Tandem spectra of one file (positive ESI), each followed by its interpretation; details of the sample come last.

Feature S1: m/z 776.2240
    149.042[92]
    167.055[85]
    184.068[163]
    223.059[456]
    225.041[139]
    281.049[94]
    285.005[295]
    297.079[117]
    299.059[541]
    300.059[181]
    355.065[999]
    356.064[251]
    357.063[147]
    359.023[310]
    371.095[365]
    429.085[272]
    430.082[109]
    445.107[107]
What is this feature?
Reads as siloxane background ion. Retention 613 s.

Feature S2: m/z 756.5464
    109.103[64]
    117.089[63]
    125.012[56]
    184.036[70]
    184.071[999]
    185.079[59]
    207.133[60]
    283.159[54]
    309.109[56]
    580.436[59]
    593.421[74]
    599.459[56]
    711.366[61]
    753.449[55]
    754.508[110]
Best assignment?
Best ion formula, uncertain: C42H79NO8P+. This scan alone may not settle the call. Retention 622 s.

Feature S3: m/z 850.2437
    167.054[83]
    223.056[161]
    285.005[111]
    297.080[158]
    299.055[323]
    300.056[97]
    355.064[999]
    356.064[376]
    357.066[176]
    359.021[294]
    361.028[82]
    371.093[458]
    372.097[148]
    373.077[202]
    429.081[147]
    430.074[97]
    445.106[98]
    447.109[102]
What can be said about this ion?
Reads as siloxane background ion. This scan alone may not settle the call. Retention 645 s.

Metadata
Species: Mus musculus
Acquired on: maXis
Extract: methanol-water (7:3)
Background: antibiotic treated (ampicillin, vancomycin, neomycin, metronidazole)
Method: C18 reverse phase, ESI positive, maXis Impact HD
Health: healthy
Treatment: gavage of Glycocholic acid
Material: ileum
Title: Antibiotic Mice All Tissue
